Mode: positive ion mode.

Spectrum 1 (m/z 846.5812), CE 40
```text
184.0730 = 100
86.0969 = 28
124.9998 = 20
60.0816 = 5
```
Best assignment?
Tentatively CCCCCCCCCCCCCCCCC(=O)OC(COC(=O)CCCCCCC1C(O)CC(=O)C1C=CC(O)CCCCC)COP(=O)([O-])OCC[N+](C)(C)C or a related isomer (C45H84NO11P, [M+H]+). The spectrum may be mixed. RT 444 s.
Fragment ions: 124.9998 = C2H6O4P+ | 86.0969 = C5H12N+ | 60.0816 = C3H10N+

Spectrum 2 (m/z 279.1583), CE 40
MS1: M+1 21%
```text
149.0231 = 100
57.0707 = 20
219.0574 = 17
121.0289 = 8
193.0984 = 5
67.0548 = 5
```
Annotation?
[M+H]+ of C16H22O4; probably Dibutyl phthalate, CCCCOC(=O)c1ccccc1C(=O)OCCCC or a near isomer. RT 445 s.
Fragment ions: 149.0231 = C8H5O3+ | 121.0289 = C7H5O2+ | 67.0548 = C5H7+ | 57.0707 = C4H9+
Structure candidates for C16H22O4 [M+H]+, most likely first: Dibutyl phthalate, CCCCOC(=O)c1ccccc1C(=O)OCCCC 82% | Diisobutyl phthalate, CC(C)COC(=O)c1ccccc1C(=O)OCC(C)C 6% | not listed 12%

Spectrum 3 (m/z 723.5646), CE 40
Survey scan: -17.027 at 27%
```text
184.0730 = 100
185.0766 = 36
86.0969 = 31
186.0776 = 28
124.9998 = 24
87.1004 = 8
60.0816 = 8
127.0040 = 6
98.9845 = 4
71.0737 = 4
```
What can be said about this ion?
Tentative formulas, best first: C38H80N2O8P+ (82% of fragment height). Fragments with one fitting formula: 127.0040 C5H3O4+, 86.0969 C5H12N+, 60.0816 C3H10N+. RT 446 s.

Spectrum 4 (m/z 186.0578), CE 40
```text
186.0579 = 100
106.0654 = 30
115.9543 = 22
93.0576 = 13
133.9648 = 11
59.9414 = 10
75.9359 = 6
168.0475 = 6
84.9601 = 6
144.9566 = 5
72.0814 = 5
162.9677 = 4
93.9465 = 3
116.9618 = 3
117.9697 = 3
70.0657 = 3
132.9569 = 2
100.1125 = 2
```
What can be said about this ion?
Tentative composition C8H12NO2S+. The call may need more than this one scan. RT 446 s.

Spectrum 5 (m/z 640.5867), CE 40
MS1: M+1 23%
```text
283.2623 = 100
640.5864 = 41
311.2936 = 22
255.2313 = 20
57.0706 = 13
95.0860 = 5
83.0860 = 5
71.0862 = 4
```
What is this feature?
Tentative composition C39H78NO5+. RT 446 s.
Fragment ions: 640.5864 = C39H78NO5+ precursor | 311.2936 = C20H39O2+ | 283.2623 = C18H35O2+ | 255.2313 = C16H31O2+ | 95.0860 = C7H11+ | 83.0860 = C6H11+ | 71.0862 = C5H11+ | 57.0706 = C4H9+

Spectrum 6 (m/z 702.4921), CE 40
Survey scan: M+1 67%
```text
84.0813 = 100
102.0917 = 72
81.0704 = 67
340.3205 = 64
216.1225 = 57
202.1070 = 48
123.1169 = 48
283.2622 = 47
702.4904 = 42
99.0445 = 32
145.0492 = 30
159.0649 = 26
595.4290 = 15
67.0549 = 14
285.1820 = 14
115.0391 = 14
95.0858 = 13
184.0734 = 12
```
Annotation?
Tentative formulas, best first: C41H68NO8+ (87% of fragment height). Top candidate: [M+H]+ of C41H67NO8. Under C41H68NO8+: assigned ions: 340.3205 C21H42NO2+, 283.2622 C18H35O2+, 216.1225 C10H18NO4+, 202.1070 C9H16NO4+, 159.0649 C7H11O4+, 145.0492 C6H9O4+, 123.1169 C9H15+, 115.0391 C5H7O3+, 102.0917 C5H12NO+, 99.0445 C5H7O2+, 95.0858 C7H11+, 84.0813 C5H10N+, 81.0704 C6H9+, 67.0549 C5H7+. RT 447 s.

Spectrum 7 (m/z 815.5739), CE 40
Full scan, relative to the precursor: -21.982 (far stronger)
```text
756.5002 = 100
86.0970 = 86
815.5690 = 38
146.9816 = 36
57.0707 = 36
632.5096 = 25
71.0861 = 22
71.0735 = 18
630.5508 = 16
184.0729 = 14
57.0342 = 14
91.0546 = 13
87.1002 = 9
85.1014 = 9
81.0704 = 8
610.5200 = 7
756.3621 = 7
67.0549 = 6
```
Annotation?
A weak lead: PC O-38:6, C46H82NO7P, [M+Na]+. What was isolated is the M+1 isotope of that ion. RT 450 s.

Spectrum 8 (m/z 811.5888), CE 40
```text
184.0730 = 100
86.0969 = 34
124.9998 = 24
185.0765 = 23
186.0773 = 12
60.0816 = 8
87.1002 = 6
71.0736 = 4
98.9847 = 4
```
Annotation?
Tentative composition C43H85N2NaO8P+. Another ion of the same compound would help confirm this. RT 450 s.
Fragment ions: 86.0969 = C5H12N+ | 60.0816 = C3H10N+

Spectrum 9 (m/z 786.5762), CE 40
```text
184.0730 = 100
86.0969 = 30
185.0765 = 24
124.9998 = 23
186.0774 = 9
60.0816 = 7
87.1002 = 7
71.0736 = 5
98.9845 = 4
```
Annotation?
Tentative composition C47H81NO6P+. The spectrum may be mixed. RT 451 s.
Fragment ions: 124.9998 = C2H6O4P+ | 98.9845 = H4O4P+ | 86.0969 = C5H12N+ | 60.0816 = C3H10N+

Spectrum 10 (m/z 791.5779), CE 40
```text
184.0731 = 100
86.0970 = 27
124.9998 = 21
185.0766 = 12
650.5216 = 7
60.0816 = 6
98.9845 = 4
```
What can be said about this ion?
Probably PC O-38:7, C46H80NO7P, as [M+H]+. What was isolated is the M+1 isotope of that ion. RT 453 s.

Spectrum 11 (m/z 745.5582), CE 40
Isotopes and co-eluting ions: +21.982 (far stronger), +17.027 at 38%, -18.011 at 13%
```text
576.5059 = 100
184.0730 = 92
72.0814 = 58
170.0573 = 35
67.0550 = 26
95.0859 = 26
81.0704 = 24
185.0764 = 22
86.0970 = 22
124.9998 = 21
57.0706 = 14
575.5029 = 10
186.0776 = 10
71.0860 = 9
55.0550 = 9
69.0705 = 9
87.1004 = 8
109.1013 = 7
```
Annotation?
Tentatively CCCCCCC=CCCCCCCCC(=O)OCC(COP(=O)(O)OCCN(C)C)OC(=O)CCCCCCCCC=CCCCCCCC or a related isomer (C41H78NO8P, [M+H]+). What was isolated is the M+1 isotope of that ion. RT 453 s.

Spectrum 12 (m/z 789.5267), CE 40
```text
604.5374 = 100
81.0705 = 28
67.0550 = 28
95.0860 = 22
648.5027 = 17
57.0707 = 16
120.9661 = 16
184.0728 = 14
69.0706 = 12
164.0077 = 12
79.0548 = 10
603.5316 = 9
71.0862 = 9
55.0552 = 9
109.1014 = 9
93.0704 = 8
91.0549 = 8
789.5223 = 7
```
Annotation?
Fragments with one fitting formula: 109.1014 C8H13+, 95.0860 C7H11+, 93.0704 C7H9+, 91.0549 C7H7+, 81.0705 C6H9+, 79.0548 C6H7+, 71.0862 C5H11+, 69.0706 C5H9+, 67.0550 C5H7+, 57.0707 C4H9+, 55.0552 C4H7+. The spectrum may be mixed. RT 453 s.

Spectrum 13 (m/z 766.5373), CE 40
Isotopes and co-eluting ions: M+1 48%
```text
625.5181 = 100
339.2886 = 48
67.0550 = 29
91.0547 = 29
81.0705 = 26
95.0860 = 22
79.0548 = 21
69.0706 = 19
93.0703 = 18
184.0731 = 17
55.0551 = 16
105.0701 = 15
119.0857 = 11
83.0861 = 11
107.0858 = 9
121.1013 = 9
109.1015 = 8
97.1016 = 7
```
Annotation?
Tentative composition C41H78NNaO8P+. Likely class: Glycerophospholipids. Another ion of the same compound would help confirm this. RT 454 s.
Fragment ions: 625.5181 = C39H70NaO4+ | 121.1013 = C9H13+ | 119.0857 = C9H11+ | 109.1015 = C8H13+ | 107.0858 = C8H11+ | 105.0701 = C8H9+ | 97.1016 = C7H13+ | 95.0860 = C7H11+ | 93.0703 = C7H9+ | 91.0547 = C7H7+ | 83.0861 = C6H11+ | 81.0705 = C6H9+ | 79.0548 = C6H7+ | 69.0706 = C5H9+ | 67.0550 = C5H7+ | 55.0551 = C4H7+

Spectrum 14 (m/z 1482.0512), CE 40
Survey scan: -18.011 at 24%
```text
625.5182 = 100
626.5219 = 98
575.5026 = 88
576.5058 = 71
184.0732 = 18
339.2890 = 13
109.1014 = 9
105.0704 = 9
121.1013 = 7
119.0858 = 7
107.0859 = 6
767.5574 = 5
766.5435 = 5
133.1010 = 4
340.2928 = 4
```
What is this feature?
Tentative composition C80H152N2NaO16P2+. Another ion of the same compound would help confirm this. Some main peaks are unassigned, so the spectrum may be mixed. RT 456 s.

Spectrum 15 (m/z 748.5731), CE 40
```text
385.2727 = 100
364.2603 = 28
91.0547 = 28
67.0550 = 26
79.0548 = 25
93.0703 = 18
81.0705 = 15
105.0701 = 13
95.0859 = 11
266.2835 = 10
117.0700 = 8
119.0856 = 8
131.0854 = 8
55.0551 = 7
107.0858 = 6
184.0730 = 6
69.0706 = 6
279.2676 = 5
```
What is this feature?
Tentative formulas, best first: C44H78NO8+ (100% of fragment height). Fragments with one fitting formula: 131.0854 C10H11+, 119.0856 C9H11+, 117.0700 C9H9+, 107.0858 C8H11+, 105.0701 C8H9+, 95.0859 C7H11+, 93.0703 C7H9+, 91.0547 C7H7+, 81.0705 C6H9+, 79.0548 C6H7+, 69.0706 C5H9+, 67.0550 C5H7+, 55.0551 C4H7+. Commonly read as 91.0547 (benzyl or tropylium), though other structures fit. The spectrum may be mixed. RT 456 s.

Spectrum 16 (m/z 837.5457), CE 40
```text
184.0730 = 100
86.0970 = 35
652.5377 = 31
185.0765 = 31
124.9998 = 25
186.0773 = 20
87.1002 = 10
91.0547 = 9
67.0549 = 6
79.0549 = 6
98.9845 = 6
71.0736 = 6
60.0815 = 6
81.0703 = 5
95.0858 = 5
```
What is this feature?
Probably PS 40:6, C46H78NO10P, as [M+H]+. What was isolated is the M+1 isotope of that ion. RT 457 s.

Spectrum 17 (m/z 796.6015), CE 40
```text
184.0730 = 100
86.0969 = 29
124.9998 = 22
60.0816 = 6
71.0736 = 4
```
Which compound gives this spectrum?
A weak lead: PC O-38:5, C46H84NO7P, [M+H]+. What was isolated is the M+2 isotope of that ion. The spectrum may be mixed. RT 457 s.

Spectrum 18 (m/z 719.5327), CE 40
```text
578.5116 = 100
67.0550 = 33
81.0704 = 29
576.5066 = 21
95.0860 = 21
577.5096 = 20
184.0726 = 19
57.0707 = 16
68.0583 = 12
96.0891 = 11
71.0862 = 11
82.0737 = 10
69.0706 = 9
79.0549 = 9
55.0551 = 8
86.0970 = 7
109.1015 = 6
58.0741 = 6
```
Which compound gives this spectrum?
Fragments with one fitting formula: 109.1015 C8H13+, 95.0860 C7H11+, 86.0970 C5H12N+, 81.0704 C6H9+, 79.0549 C6H7+, 71.0862 C5H11+, 69.0706 C5H9+, 67.0550 C5H7+, 57.0707 C4H9+, 55.0551 C4H7+. RT 458 s.

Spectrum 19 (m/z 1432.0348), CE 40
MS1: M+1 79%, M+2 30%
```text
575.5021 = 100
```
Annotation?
Ion formula C78H149N2O16P2+; adduct and structure open. Another ion of the same compound would help confirm this. Some main peaks are unassigned, so the spectrum may be mixed. RT 460 s.

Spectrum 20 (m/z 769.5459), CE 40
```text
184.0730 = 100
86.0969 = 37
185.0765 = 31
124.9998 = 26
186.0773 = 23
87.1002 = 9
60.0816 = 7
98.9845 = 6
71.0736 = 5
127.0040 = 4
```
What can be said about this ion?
Fragments with one fitting formula: 86.0969 C5H12N+, 60.0816 C3H10N+. The spectrum may be mixed. RT 461 s.

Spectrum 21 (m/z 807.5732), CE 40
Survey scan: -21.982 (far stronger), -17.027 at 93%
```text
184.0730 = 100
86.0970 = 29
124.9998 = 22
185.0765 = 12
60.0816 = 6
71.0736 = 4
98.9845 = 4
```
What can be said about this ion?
[M+H]+ of PC 38:6, C46H80NO8P. What was isolated is the M+1 isotope of that ion. RT 462 s.

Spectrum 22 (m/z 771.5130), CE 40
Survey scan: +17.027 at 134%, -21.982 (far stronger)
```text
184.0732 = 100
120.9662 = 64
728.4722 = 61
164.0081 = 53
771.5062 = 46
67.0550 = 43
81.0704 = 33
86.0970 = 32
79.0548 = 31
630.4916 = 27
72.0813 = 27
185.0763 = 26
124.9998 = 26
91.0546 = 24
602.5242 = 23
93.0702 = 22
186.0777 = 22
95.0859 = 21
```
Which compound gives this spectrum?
Fragments with one fitting formula: 95.0859 C7H11+, 93.0702 C7H9+, 91.0546 C7H7+, 86.0970 C5H12N+, 81.0704 C6H9+, 79.0548 C6H7+, 72.0813 C4H10N+, 67.0550 C5H7+. Commonly read as 91.0546 (benzyl or tropylium), though other structures fit. RT 462 s.

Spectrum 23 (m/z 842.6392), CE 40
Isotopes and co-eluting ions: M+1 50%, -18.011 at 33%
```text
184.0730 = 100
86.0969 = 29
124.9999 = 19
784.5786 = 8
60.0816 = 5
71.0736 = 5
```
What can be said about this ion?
Fragments with one fitting formula: 86.0969 C5H12N+, 60.0816 C3H10N+. RT 463 s.

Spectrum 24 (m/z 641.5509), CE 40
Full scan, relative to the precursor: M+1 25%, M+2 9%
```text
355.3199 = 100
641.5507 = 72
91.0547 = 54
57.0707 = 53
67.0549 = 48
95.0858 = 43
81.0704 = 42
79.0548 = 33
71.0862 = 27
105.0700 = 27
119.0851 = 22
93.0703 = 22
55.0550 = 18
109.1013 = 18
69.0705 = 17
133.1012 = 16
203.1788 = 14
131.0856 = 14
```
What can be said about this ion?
Tentative composition C42H73O4+. RT 465 s.
Fragment ions: 641.5507 = C42H73O4+ precursor | 355.3199 = C22H43O3+ | 203.1788 = C15H23+ | 133.1012 = C10H13+ | 131.0856 = C10H11+ | 119.0851 = C9H11+ | 109.1013 = C8H13+ | 105.0700 = C8H9+ | 95.0858 = C7H11+ | 93.0703 = C7H9+ | 91.0547 = C7H7+ | 81.0704 = C6H9+ | 79.0548 = C6H7+ | 71.0862 = C5H11+ | 69.0705 = C5H9+ | 67.0549 = C5H7+ | 57.0707 = C4H9+ | 55.0550 = C4H7+

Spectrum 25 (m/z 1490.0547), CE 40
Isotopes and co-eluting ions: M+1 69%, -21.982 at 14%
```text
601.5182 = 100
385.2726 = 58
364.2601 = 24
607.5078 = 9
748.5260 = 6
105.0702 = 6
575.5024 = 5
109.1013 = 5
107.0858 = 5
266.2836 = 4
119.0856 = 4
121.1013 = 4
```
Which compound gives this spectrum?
Fragments with one fitting formula: 109.1013 C8H13+, 105.0702 C8H9+. RT 467 s.

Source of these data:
Species: Mus musculus
Instrument: Thermo Q Exactive Plus Orbitrap
Run details: genotype: Fgf21 floxed control (wild type); time: 2 weeks post-surgery; treatment: transverse aortic constriction; material: heart; method: positive ion mode, reversed phase C18
Data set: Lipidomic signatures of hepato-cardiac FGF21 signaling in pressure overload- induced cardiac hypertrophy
